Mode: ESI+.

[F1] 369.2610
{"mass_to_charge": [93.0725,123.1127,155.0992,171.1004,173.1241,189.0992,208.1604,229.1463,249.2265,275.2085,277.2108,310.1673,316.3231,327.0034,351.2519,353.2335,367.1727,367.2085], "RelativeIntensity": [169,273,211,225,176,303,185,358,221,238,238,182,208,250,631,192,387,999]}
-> Ion formula probably C21H37O5+. This scan alone may not settle the call. Much of the strong signal is not assigned to this ion. Retention time: 4.0 min.

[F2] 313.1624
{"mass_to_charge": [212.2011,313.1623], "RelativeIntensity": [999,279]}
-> Ion formula probably C14H26NaO6+. This ion alone may not settle the call. Much of the strong signal is not assigned to this ion. Retention time: 4.0 min.

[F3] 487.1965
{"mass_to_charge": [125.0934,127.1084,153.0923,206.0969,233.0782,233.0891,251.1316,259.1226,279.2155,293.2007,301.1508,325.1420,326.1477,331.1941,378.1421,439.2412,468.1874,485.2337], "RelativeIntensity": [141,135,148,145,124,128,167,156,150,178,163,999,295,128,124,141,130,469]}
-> Losses from the precursor: C6H10O5 to 325.1420. No formula scored well. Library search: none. Retention time: 4.1 min.

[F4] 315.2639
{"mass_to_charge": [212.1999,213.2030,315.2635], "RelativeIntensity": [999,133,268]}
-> Tentatively 2-[3-(decanoylamino)propyl-dimethylazaniumyl]acetate, CCCCCCCCCC(=O)NCCC[N+](C)(C)CC(=O)[O-] (C17H34N2O3, [M+H]+). Retention time: 4.1 min.
Possible structures for C17H34N2O3 [M+H]+ (probability): 2-[3-(decanoylamino)propyl-dimethylazaniumyl]acetate, CCCCCCCCCC(=O)NCCC[N+](C)(C)CC(=O)[O-] (0.54) | none of these (0.46)
Peak assignments: 212.1999 C13H26NO+ | 315.2635 C17H35N2O3+ (precursor)

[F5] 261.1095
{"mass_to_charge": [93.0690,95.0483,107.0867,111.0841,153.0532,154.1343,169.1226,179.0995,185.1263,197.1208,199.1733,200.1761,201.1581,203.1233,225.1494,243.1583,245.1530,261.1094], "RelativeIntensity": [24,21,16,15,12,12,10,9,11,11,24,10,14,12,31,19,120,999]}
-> Ion formula probably C13H18NaO4+. This scan alone may not settle the call. Retention time: 4.1 min.

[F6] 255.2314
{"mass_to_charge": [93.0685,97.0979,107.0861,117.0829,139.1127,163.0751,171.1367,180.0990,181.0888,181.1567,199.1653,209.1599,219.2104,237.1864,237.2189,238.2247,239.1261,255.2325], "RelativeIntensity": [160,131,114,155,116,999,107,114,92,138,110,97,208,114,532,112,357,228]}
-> The ion is C16H31O2+. Much of the strong signal is not assigned to this ion. Retention time: 4.1 min.

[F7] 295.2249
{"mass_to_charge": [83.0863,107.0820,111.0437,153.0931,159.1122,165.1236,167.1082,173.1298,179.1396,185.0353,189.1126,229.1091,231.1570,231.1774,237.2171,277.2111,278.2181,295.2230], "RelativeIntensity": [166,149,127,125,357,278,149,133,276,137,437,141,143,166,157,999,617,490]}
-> Ion formula probably C18H31O3+. Much of the strong signal is not assigned to this ion. Retention time: 4.1 min.

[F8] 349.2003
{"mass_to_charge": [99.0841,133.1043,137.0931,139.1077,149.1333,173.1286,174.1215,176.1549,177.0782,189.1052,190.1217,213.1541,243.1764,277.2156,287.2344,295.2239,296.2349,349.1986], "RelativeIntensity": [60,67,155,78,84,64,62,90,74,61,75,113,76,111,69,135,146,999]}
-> Ion formula probably C20H29O5+. Retention time: 4.1 min.

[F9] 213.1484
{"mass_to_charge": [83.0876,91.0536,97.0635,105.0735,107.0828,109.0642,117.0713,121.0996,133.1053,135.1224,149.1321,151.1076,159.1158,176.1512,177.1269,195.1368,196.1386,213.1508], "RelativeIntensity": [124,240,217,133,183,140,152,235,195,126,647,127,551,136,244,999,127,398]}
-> Likely formula C12H20O3 ([M+H]+, ion C12H21O3+). Retention time: 4.2 min.
Possible structures (probability): Dodecanedioic acid, O=C(O)CCCCCCCCCCC(=O)O as [M+H-H2O]+ (0.17) | oxacyclotridecane-2,9-dione, O=C1CCCCCCC(=O)OCCCC1 as [M+H]+ (0.05) | none of these (0.78)
Peak assignments: 91.0536 C7H7+ | 97.0635 C6H9O+ | 109.0642 C7H9O+ | 121.0996 C9H13+ (loss of C3H8O3) | 149.1321 C11H17+ (loss of CH2O2 + H2O) | 159.1158 C12H15+ (loss of 3 H2O) | 177.1269 C12H17O+ (loss of 2 H2O) | 195.1368 C12H19O2+ (loss of H2O)

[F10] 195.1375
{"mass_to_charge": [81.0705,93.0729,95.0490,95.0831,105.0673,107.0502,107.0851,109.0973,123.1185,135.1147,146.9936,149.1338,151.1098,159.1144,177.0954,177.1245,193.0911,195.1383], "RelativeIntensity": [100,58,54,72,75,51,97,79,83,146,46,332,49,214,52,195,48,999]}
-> The ion is C12H19O2+. This scan alone may not settle the call. Retention time: 4.2 min.

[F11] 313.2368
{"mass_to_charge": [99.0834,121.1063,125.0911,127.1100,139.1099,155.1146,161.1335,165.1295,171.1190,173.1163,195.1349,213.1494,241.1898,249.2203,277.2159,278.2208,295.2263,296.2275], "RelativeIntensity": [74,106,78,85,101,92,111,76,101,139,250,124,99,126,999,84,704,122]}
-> Likely formula C18H32O4 ([M+H]+, ion C18H33O4+). This scan alone may not settle the call. Retention time: 4.2 min.
Peak assignments: 161.1335 C12H17+ | 173.1163 C9H17O3+ | 213.1494 C12H21O3+ | 249.2203 C17H29O+ (loss of CH2O2 + H2O) | 277.2159 C18H29O2+ (loss of 2 H2O) | 295.2263 C18H31O3+ (loss of H2O)

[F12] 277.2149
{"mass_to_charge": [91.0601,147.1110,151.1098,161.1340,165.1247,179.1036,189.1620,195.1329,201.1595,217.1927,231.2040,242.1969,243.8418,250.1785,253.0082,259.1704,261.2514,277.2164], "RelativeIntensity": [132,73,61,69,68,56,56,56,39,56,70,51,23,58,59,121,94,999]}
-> Ion formula probably C18H29O2+. This scan alone may not settle the call. Retention time: 4.2 min.

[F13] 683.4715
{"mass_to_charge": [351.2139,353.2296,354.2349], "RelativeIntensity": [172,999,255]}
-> Ion formula probably C36H68NaO10+. Retention time: 4.2 min.

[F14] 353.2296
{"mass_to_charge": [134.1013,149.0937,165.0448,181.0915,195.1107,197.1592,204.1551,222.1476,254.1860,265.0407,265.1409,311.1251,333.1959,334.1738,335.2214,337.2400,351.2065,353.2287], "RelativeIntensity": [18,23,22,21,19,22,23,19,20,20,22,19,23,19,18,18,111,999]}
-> Ion formula probably C20H33O5+. This scan alone may not settle the call. Retention time: 4.2 min.

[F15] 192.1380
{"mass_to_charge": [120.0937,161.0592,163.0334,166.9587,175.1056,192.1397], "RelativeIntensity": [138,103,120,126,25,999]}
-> The ion is C12H18NO+. Retention time: 4.2 min.

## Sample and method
Species: Homo sapiens
Acquired on: maXis
Preparation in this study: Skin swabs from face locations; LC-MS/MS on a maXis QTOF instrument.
This injection: time: day 14, 24 hours after use; treatment: Colgate facial cleanser; material: facial skin swab
Data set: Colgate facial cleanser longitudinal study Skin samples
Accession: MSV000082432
